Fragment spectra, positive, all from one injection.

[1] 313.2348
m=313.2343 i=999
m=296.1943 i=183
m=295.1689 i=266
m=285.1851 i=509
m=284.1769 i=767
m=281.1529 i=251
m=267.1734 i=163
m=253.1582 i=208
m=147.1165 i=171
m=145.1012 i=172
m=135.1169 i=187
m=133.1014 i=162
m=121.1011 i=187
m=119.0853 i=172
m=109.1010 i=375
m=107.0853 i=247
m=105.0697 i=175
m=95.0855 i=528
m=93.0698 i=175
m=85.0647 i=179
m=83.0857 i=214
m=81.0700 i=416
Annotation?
Best ion formula, uncertain: C16H34NaO4+. This ion alone may not settle the call. Retention time: 624 s.

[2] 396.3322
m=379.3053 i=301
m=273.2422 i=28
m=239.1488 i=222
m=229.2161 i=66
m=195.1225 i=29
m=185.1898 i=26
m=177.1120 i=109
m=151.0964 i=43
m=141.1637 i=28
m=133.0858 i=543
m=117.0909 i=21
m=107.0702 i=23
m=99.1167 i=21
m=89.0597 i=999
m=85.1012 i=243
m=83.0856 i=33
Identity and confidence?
[M+NH4]+ of C20H42O6; a weak lead is 2-[2-[2-[2-(2-decoxyethoxy)ethoxy]ethoxy]ethoxy]ethanol, CCCCCCCCCCOCCOCCOCCOCCOCCO or something close to it. Class: Organooxygen compounds. Retention time: 622 s.
Fragment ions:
m/z 85.1012 C6H13+
m/z 89.0597 C4H9O2+
m/z 133.0858 C6H13O3+
m/z 151.0964 C6H15O4+
m/z 177.1120 C8H17O4+
m/z 239.1488 C10H23O6+
m/z 379.3053 C20H43O6+
Possible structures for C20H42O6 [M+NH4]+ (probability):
2-[2-[2-[2-(2-decoxyethoxy)ethoxy]ethoxy]ethoxy]ethanol, CCCCCCCCCCOCCOCCOCCOCCOCCO, p=0.51
CCCCC(C)CCCCOCCOCCOCCOCCOCCO, p=0.06
CCCCCCC(C)CCOCCOCCOCCOCCOCCO, p=0.05
CC(C)CCCCCCCOCCOCCOCCOCCOCCO, p=0.04
CCCCCC(C)CCCOCCOCCOCCOCCOCCO, p=0.04
other, p=0.30

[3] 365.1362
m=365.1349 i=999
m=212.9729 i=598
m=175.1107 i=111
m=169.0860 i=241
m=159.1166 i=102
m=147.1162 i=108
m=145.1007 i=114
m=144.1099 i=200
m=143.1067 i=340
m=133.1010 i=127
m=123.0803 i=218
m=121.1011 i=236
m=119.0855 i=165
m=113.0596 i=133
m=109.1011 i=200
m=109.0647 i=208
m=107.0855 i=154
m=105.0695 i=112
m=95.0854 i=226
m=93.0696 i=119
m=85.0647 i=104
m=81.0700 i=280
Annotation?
The ion is C20H22NaO5+. This ion alone may not settle the call. Retention time: 630 s.
Fragment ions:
m/z 81.0700 C6H9+
m/z 85.0647 C5H9O+
m/z 93.0696 C7H9+
m/z 95.0854 C7H11+
m/z 105.0695 C8H9+
m/z 107.0855 C8H11+
m/z 109.0647 C7H9O+
m/z 109.1011 C8H13+
m/z 113.0596 C6H9O2+
m/z 119.0855 C9H11+
m/z 121.1011 C9H13+
m/z 123.0803 C8H11O+
m/z 133.1010 C10H13+
m/z 143.1067 C8H15O2+
m/z 145.1007 C11H13+
m/z 147.1162 C11H15+
m/z 159.1166 C12H15+
m/z 169.0860 C9H13O3+
m/z 175.1107 C12H15O+
m/z 365.1349 precursor

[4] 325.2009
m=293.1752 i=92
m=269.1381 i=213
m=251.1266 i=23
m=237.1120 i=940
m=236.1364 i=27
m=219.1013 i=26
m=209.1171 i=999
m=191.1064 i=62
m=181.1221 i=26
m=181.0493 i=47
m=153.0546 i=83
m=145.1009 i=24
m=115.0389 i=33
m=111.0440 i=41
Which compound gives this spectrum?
Ion C18H29O5+, likely [M+H]+ of C18H28O5; structure open. Retention time: 608 s.
Fragment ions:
m/z 111.0440 C6H7O2+
m/z 153.0546 C8H9O3+
m/z 181.0493 C9H9O4+
m/z 191.1064 C12H15O2+
m/z 209.1171 C12H17O3+
m/z 237.1120 C13H17O4+
m/z 269.1381 C14H21O5+
m/z 293.1752 C17H25O4+

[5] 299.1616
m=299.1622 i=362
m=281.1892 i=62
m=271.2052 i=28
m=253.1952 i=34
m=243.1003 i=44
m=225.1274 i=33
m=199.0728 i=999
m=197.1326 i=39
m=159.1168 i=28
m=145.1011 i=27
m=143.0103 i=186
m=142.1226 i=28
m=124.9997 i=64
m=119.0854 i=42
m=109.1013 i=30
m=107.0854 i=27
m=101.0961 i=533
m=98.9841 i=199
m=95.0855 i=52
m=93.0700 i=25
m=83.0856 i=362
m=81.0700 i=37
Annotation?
Likely Bis(2-butoxyethyl) hydrogen phosphate, CCCCOCCOP(=O)(O)OCCOCCCC or a close isomer (C12H27O6P, [M+H]+). Class: Organic phosphoric acids and derivatives. Retention time: 626 s.
Fragment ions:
m/z 83.0856 C6H11+
m/z 95.0855 C7H11+
m/z 98.9841 H4O4P+
m/z 101.0961 C6H13O+
m/z 119.0854 C9H11+
m/z 124.9997 C2H6O4P+
m/z 143.0103 C2H8O5P+
m/z 199.0728 C6H16O5P+
m/z 299.1622 precursor
Possible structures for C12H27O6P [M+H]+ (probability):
Bis(2-butoxyethyl) hydrogen phosphate, CCCCOCCOP(=O)(O)OCCOCCCC, p=0.31
other, p=0.69

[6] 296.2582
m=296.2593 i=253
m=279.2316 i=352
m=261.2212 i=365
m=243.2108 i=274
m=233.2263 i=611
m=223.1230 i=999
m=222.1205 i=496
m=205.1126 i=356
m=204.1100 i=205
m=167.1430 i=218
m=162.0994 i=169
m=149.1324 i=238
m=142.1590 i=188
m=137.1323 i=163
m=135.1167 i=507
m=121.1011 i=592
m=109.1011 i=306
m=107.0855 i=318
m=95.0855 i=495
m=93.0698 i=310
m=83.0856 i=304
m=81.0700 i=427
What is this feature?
The ion is C18H34NO2+. Retention time: 624 s.
Fragment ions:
m/z 81.0700 C6H9+
m/z 83.0856 C6H11+
m/z 93.0698 C7H9+
m/z 95.0855 C7H11+
m/z 107.0855 C8H11+
m/z 109.1011 C8H13+
m/z 121.1011 C9H13+
m/z 135.1167 C10H15+
m/z 137.1323 C10H17+
m/z 142.1590 C9H20N+
m/z 149.1324 C11H17+
m/z 167.1430 C11H19O+
m/z 233.2263 C17H29+
m/z 243.2108 C18H27+
m/z 261.2212 C18H29O+
m/z 279.2316 C18H31O2+
m/z 296.2593 precursor

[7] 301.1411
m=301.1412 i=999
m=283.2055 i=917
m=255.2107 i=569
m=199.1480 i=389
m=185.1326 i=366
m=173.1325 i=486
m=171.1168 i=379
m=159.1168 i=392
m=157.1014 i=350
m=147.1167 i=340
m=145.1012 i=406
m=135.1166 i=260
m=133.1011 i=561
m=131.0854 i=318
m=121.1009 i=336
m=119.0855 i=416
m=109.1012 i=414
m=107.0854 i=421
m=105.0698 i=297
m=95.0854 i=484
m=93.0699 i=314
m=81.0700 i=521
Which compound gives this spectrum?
Best ion formula, uncertain: C16H22NaO4+. This scan alone may not settle the call. Retention time: 636 s.
Fragment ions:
m/z 81.0700 C6H9+
m/z 93.0699 C7H9+
m/z 95.0854 C7H11+
m/z 105.0698 C8H9+
m/z 107.0854 C8H11+
m/z 109.1012 C8H13+
m/z 119.0855 C9H11+
m/z 121.1009 C9H13+
m/z 131.0854 C10H11+
m/z 133.1011 C10H13+
m/z 135.1166 C10H15+
m/z 145.1012 C11H13+
m/z 147.1167 C11H15+
m/z 157.1014 C12H13+
m/z 159.1168 C12H15+
m/z 171.1168 C13H15+
m/z 173.1325 C13H17+
m/z 185.1326 C14H17+
m/z 199.1480 C15H19+
m/z 301.1412 precursor

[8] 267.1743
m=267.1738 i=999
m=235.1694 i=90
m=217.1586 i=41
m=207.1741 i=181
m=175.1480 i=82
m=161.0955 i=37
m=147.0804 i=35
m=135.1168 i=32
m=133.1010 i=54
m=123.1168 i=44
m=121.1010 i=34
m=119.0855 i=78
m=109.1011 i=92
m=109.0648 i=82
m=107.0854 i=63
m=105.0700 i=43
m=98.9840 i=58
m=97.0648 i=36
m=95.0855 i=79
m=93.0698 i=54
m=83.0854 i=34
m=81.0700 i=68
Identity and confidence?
Best ion formula, uncertain: C19H23O+. Retention time: 631 s.
Fragment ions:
m/z 81.0700 C6H9+
m/z 83.0854 C6H11+
m/z 93.0698 C7H9+
m/z 95.0855 C7H11+
m/z 97.0648 C6H9O+
m/z 105.0700 C8H9+
m/z 107.0854 C8H11+
m/z 109.0648 C7H9O+
m/z 109.1011 C8H13+
m/z 119.0855 C9H11+
m/z 121.1010 C9H13+
m/z 123.1168 C9H15+
m/z 133.1010 C10H13+
m/z 135.1168 C10H15+
m/z 147.0804 C10H11O+
m/z 161.0955 C11H13O+
m/z 175.1480 C13H19+
m/z 217.1586 C15H21O+
m/z 267.1738 precursor

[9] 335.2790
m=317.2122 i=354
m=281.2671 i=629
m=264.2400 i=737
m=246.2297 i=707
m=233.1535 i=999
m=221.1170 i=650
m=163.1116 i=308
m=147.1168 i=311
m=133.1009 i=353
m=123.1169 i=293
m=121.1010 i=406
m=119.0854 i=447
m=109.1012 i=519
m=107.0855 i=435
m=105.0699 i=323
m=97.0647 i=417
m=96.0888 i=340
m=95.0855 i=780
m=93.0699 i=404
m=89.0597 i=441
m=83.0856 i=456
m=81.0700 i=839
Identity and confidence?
Ion C18H39O5+, likely [M+H]+ of C18H38O5; structure open. This scan alone may not settle the call. Retention time: 624 s.
Fragment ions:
m/z 81.0700 C6H9+
m/z 83.0856 C6H11+
m/z 93.0699 C7H9+
m/z 95.0855 C7H11+
m/z 97.0647 C6H9O+
m/z 105.0699 C8H9+
m/z 107.0855 C8H11+
m/z 109.1012 C8H13+
m/z 119.0854 C9H11+
m/z 121.1010 C9H13+
m/z 123.1169 C9H15+
m/z 133.1009 C10H13+
m/z 147.1168 C11H15+
m/z 163.1116 C11H15O+
Possible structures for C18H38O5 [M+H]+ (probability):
2-[2-[2-(2-decoxyethoxy)ethoxy]ethoxy]ethanol, CCCCCCCCCCOCCOCCOCCOCCO, p=0.30
2-[2-[2-[2-(3-methylnonoxy)ethoxy]ethoxy]ethoxy]ethanol, CCCCCCC(C)CCOCCOCCOCCOCCO, p=0.06
2-[2-[2-[2-(8-methylnonoxy)ethoxy]ethoxy]ethoxy]ethanol, CC(C)CCCCCCCOCCOCCOCCOCCO, p=0.05
2-[2-[2-[2-(7-methylnonoxy)ethoxy]ethoxy]ethoxy]ethanol, CCC(C)CCCCCCOCCOCCOCCOCCO, p=0.03
other, p=0.56

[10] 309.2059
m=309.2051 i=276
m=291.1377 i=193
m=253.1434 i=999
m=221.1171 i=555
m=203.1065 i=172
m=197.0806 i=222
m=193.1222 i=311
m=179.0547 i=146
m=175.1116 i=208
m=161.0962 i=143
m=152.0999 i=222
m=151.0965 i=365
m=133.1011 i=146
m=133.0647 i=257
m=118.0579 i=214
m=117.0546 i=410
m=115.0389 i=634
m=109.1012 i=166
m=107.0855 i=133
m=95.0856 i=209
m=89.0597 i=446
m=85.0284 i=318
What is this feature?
Ion C18H29O4+, likely [M+H]+ of C18H28O4; structure open. Retention time: 620 s.
Fragment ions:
m/z 85.0284 C4H5O2+
m/z 95.0856 C7H11+
m/z 107.0855 C8H11+
m/z 109.1012 C8H13+
m/z 115.0389 C5H7O3+
m/z 117.0546 C5H9O3+
m/z 133.0647 C9H9O+
m/z 133.1011 C10H13+
m/z 151.0965 C6H15O4+
m/z 161.0962 C11H13O+
m/z 175.1116 C12H15O+
m/z 193.1222 C12H17O2+
m/z 197.0806 C10H13O4+
m/z 221.1171 C13H17O3+
m/z 253.1434 C14H21O4+
m/z 309.2051 precursor

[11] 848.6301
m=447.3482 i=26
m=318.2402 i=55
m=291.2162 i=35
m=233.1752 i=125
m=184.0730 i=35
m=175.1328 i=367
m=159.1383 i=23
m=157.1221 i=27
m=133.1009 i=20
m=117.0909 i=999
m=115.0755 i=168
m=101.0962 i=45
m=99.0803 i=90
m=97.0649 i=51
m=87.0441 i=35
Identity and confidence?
Likely CC(O)COC(C)COC(C)COC(C)COC(C)COC(C)COC(C)COC(C)COC(C)COC(C)COC(C)COC(C)COC(C)COC(C)CO (C42H86O15, [M+NH4]+). Class: Organooxygen compounds. Retention time: 619 s.
Fragment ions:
m/z 97.0649 C6H9O+
m/z 99.0803 C6H11O+
m/z 101.0962 C6H13O+
m/z 115.0755 C6H11O2+
m/z 117.0909 C6H13O2+
m/z 175.1328 C9H19O3+
m/z 233.1752 C12H25O4+
Possible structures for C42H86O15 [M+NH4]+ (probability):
CC(O)COC(C)COC(C)COC(C)COC(C)COC(C)COC(C)COC(C)COC(C)COC(C)COC(C)COC(C)COC(C)COC(C)CO, p=0.78
other, p=0.22

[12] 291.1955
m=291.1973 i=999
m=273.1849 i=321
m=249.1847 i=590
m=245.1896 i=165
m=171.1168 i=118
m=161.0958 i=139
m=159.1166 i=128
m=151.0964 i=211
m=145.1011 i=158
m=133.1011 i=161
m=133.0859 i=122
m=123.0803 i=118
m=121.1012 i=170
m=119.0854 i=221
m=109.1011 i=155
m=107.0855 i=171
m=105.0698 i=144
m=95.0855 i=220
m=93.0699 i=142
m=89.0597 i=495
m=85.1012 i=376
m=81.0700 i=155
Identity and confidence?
Neutral losses: H2O to 273.1849, C2H2O to 249.1847, CH2O2 to 245.1896. Fragments with one fitting formula: 171.1168 C13H15+, 159.1166 C12H15+, 145.1011 C11H13+, 133.1011 C10H13+, 133.0859 C6H13O3+, 123.0803 C8H11O+, 121.1012 C9H13+, 119.0854 C9H11+, 109.1011 C8H13+, 107.0855 C8H11+, 105.0698 C8H9+, 95.0855 C7H11+, 93.0699 C7H9+, 89.0597 C4H9O2+, 85.1012 C6H13+, 81.0700 C6H9+. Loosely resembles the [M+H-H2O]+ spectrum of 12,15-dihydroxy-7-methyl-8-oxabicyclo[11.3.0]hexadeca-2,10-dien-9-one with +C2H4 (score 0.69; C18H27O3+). Retention time: 609 s.

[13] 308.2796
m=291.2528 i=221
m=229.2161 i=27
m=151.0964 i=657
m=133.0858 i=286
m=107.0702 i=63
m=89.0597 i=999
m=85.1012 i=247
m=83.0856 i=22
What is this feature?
[M+NH4]+ of C16H34O4; a weak lead is 2-[2-(2-decoxyethoxy)ethoxy]ethanol, CCCCCCCCCCOCCOCCOCCO or something close to it. Class: Organooxygen compounds. Retention time: 622 s.
Fragment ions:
m/z 85.1012 C6H13+
m/z 107.0702 C4H11O3+
m/z 151.0964 C6H15O4+
m/z 291.2528 C16H35O4+
Possible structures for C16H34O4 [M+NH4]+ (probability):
2-[2-(2-decoxyethoxy)ethoxy]ethanol, CCCCCCCCCCOCCOCCOCCO, p=0.56
2-[2-[2-(8-methylnonoxy)ethoxy]ethoxy]ethanol, CC(C)CCCCCCCOCCOCCOCCO, p=0.11
other, p=0.33

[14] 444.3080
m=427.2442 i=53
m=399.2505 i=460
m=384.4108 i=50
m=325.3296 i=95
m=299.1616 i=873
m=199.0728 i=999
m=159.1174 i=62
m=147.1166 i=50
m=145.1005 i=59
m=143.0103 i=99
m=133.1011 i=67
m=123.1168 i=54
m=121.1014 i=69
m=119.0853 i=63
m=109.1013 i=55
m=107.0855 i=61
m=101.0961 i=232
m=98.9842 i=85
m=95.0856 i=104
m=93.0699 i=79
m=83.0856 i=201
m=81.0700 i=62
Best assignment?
Ion C20H47NO7P+, likely [M+NH4]+ of C20H43O7P; structure open. This scan alone may not settle the call. Retention time: 627 s.
Fragment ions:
m/z 81.0700 C6H9+
m/z 83.0856 C6H11+
m/z 93.0699 C7H9+
m/z 95.0856 C7H11+
m/z 98.9842 H4O4P+
m/z 101.0961 C6H13O+
m/z 107.0855 C8H11+
m/z 109.1013 C8H13+
m/z 119.0853 C9H11+
m/z 121.1014 C9H13+
m/z 123.1168 C9H15+
m/z 133.1011 C10H13+
m/z 143.0103 C2H8O5P+
m/z 145.1005 C11H13+
m/z 147.1166 C11H15+
m/z 159.1174 C12H15+
m/z 199.0728 C6H16O5P+
m/z 299.1616 C12H28O6P+
m/z 399.2505 C18H40O7P+

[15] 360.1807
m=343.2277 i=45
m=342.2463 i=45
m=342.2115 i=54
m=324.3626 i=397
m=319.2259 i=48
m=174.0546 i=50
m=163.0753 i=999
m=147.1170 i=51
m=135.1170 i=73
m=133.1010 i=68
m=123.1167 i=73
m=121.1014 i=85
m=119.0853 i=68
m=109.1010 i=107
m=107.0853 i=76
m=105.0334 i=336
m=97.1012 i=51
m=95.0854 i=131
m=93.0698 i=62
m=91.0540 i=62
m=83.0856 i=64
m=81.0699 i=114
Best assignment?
[M+NH4]+ of C20H22O5; best candidate, uncertain: Di(propylene glycol) dibenzoate, CC(COCC(C)OC(=O)c1ccccc1)OC(=O)c1ccccc1. Class: Benzene and substituted derivatives. Retention time: 630 s.
Fragment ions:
m/z 81.0699 C6H9+
m/z 83.0856 C6H11+
m/z 91.0540 C7H7+
m/z 93.0698 C7H9+
m/z 95.0854 C7H11+
m/z 97.1012 C7H13+
m/z 105.0334 C7H5O+
m/z 107.0853 C8H11+
m/z 109.1010 C8H13+
m/z 119.0853 C9H11+
m/z 121.1014 C9H13+
m/z 123.1167 C9H15+
m/z 133.1010 C10H13+
m/z 135.1170 C10H15+
m/z 147.1170 C11H15+
m/z 163.0753 C10H11O2+
m/z 174.0546 C10H8NO2+
Possible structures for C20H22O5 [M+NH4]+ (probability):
Di(propylene glycol) dibenzoate, CC(COCC(C)OC(=O)c1ccccc1)OC(=O)c1ccccc1, p=0.50
2-(2-benzoyloxypropoxy)propyl benzoate, CC(COC(=O)c1ccccc1)OCC(C)OC(=O)c1ccccc1, p=0.17
3-(3-benzoyloxypropoxy)propyl benzoate, O=C(OCCCOCCCOC(=O)c1ccccc1)c1ccccc1, p=0.06
2-(1-benzoyloxypropan-2-yloxy)propyl benzoate, CC(COC(=O)c1ccccc1)OC(C)COC(=O)c1ccccc1, p=0.05
3-(2-benzoyloxypropoxy)propyl benzoate, CC(COCCCOC(=O)c1ccccc1)OC(=O)c1ccccc1, p=0.04
other, p=0.18

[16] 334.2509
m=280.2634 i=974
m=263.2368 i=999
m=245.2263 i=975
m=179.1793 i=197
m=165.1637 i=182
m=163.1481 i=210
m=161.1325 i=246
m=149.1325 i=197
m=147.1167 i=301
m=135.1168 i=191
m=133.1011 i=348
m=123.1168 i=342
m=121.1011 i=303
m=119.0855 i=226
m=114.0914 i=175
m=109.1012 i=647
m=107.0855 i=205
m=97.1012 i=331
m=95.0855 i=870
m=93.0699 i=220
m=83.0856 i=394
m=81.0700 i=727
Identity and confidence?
Fragments with one fitting formula: 165.1637 C12H21+, 163.1481 C12H19+, 161.1325 C12H17+, 149.1325 C11H17+, 147.1167 C11H15+, 135.1168 C10H15+, 133.1011 C10H13+, 123.1168 C9H15+, 121.1011 C9H13+, 119.0855 C9H11+, 114.0914 C6H12NO+, 109.1012 C8H13+, 107.0855 C8H11+, 97.1012 C7H13+, 95.0855 C7H11+, 93.0699 C7H9+, 83.0856 C6H11+, 81.0700 C6H9+. Retention time: 626 s.

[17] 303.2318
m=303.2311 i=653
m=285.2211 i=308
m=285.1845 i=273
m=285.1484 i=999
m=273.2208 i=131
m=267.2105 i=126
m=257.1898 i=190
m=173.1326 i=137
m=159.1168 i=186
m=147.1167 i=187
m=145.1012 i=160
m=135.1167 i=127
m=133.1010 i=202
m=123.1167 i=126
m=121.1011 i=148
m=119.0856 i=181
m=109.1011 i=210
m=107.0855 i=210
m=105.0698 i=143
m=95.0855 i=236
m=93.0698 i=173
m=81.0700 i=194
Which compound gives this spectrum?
The ion is C20H31O2+. Retention time: 612 s.
Fragment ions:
m/z 81.0700 C6H9+
m/z 93.0698 C7H9+
m/z 95.0855 C7H11+
m/z 105.0698 C8H9+
m/z 107.0855 C8H11+
m/z 109.1011 C8H13+
m/z 119.0856 C9H11+
m/z 121.1011 C9H13+
m/z 123.1167 C9H15+
m/z 133.1010 C10H13+
m/z 135.1167 C10H15+
m/z 145.1012 C11H13+
m/z 147.1167 C11H15+
m/z 159.1168 C12H15+
m/z 173.1326 C13H17+
m/z 257.1898 C18H25O+
m/z 267.2105 C20H27+
m/z 273.2208 C19H29O+
m/z 285.2211 C20H29O+
m/z 303.2311 precursor

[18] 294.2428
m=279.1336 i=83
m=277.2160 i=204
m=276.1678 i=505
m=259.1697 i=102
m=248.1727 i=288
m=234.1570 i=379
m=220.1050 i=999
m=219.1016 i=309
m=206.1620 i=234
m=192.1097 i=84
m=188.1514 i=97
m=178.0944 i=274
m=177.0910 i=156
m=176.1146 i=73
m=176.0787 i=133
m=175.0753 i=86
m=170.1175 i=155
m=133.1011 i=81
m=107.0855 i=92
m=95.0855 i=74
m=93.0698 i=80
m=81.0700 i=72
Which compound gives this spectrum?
Ion C18H32NO2+, likely [M+NH4]+ of C18H28O2; structure open. Much of the strong signal is not assigned to this ion. Retention time: 609 s.

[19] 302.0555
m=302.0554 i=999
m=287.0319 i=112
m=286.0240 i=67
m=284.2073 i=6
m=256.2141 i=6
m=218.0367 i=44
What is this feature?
Ranked ion formulas (unconfirmed): C14H12ClF3NO+ (84% of fragment height). Retention time: 638 s.

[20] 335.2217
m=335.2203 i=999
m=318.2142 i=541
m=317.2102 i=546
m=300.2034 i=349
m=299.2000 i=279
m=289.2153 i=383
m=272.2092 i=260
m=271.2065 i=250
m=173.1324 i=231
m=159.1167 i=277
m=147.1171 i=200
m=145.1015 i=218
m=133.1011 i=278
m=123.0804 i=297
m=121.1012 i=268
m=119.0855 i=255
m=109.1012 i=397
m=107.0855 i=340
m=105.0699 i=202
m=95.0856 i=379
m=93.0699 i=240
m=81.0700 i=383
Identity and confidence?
Ion C20H31O4+, likely [M+H]+ of C20H30O4; structure open. Retention time: 606 s.
Fragment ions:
m/z 81.0700 C6H9+
m/z 93.0699 C7H9+
m/z 95.0856 C7H11+
m/z 105.0699 C8H9+
m/z 107.0855 C8H11+
m/z 109.1012 C8H13+
m/z 119.0855 C9H11+
m/z 121.1012 C9H13+
m/z 123.0804 C8H11O+
m/z 133.1011 C10H13+
m/z 145.1015 C11H13+
m/z 147.1171 C11H15+
m/z 159.1167 C12H15+
m/z 173.1324 C13H17+
m/z 271.2065 C19H27O+
m/z 289.2153 C19H29O2+
m/z 299.2000 C20H27O2+
m/z 317.2102 C20H29O3+
m/z 335.2203 precursor

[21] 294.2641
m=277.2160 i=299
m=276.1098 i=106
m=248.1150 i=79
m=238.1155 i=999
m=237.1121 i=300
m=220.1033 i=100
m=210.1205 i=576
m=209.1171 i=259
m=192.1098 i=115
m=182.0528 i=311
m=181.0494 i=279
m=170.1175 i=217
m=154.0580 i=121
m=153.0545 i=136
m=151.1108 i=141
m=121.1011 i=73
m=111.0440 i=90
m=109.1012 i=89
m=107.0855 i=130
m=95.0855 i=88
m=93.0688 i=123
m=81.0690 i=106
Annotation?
Ion C15H36NO4+, likely [M+NH4]+ of C15H32O4; structure open. Much of the strong signal is not assigned to this ion. Retention time: 604 s.

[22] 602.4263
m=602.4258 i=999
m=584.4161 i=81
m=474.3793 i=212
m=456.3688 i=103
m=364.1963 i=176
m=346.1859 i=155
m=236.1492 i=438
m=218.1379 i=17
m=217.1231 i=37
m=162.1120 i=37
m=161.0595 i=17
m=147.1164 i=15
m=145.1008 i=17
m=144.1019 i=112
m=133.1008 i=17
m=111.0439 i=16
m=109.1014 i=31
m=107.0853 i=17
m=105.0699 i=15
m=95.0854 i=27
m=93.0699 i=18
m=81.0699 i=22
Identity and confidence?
Best ion formula, uncertain: C32H60NO9+. Retention time: 639 s.
Fragment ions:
m/z 81.0699 C6H9+
m/z 93.0699 C7H9+
m/z 95.0854 C7H11+
m/z 109.1014 C8H13+
m/z 144.1019 C7H14NO2+
m/z 162.1120 C7H16NO3+
m/z 217.1231 C14H17O2+
m/z 236.1492 C10H22NO5+
m/z 346.1859 C16H28NO7+
m/z 364.1963 C16H30NO8+
m/z 456.3688 C26H50NO5+
m/z 474.3793 C26H52NO6+
m/z 584.4161 C32H58NO8+
m/z 602.4258 precursor

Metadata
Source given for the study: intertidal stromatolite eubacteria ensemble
MS platform: Q Exactive
Preparation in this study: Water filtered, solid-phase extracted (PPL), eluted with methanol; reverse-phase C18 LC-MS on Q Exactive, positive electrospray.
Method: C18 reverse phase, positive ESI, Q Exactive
Material: pool water (dissolved organic matter)
Site: S1
Setting: stromatolite barrage pool
Extract: methanol (100%)
Dataset: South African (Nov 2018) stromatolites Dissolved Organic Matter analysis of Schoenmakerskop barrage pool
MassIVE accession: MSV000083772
